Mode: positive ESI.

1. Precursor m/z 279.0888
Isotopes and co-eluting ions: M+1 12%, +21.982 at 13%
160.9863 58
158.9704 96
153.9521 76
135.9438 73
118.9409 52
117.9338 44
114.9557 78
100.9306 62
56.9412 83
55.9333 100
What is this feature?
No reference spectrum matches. No confident formula. RT = 21.9 min Energy setting: 20.

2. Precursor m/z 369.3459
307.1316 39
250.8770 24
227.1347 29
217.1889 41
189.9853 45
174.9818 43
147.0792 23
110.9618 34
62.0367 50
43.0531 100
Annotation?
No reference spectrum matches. No confident formula. Small ions: 43.0531 C3H7+. The spectrum may be mixed. RT = 21.9 min Energy setting: 20.

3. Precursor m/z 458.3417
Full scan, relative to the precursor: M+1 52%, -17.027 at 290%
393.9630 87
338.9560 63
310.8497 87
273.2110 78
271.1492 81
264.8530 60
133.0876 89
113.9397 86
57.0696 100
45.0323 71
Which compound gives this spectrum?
Best ion formula, uncertain: C25H48NO6+. Another ion of the same compound would help confirm this. Much of the strong signal is not assigned to this ion. RT = 21.9 min Energy setting: 20.

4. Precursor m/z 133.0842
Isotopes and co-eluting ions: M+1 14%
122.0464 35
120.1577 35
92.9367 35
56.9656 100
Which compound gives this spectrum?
Best ion formula, uncertain: C6H13O3+. Much of the strong signal is not assigned to this ion. RT = 22.0 min Energy setting: 20.

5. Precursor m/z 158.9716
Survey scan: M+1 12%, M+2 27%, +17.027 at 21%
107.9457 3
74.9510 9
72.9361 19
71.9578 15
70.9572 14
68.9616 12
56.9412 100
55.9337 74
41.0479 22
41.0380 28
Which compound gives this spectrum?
Likely inorganic or metal-containing ion. RT = 22.0 min Energy setting: 20.

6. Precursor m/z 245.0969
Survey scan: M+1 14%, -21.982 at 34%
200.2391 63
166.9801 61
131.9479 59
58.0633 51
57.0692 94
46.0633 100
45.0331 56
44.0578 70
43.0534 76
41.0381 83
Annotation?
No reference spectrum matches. No confident formula. Small ions: 58.0633 C3H8N+, 57.0692 C4H9+, 46.0633 C2H8N+, 45.0331 C2H5O+, 43.0534 C3H7+, 41.0381 C3H5+. RT = 21.9 min Energy setting: 20.

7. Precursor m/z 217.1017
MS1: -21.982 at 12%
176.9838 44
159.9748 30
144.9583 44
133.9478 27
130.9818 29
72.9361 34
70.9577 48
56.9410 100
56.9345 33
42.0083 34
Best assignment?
Likely inorganic or metal-containing ion. A better scan would help confirm this. RT = 22.0 min Energy setting: 20.

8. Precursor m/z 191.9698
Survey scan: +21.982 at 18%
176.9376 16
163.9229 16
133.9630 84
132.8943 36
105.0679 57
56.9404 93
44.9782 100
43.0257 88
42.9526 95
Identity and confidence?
Likely inorganic or metal-containing ion. RT = 22.0 min Energy setting: 20.

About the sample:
Source: Homo sapiens
Instrument: Bruker TIMS tof MS
Sample metadata: extract: FASP filtrate; material: urine; chromatography: Reversed phase; Bruker Intensity Solo 1.8 C18-2 (2.1 × 100 mm 1.8 μm 90 Å); sample source: Urine; factor: Metabolite peak Area
Study: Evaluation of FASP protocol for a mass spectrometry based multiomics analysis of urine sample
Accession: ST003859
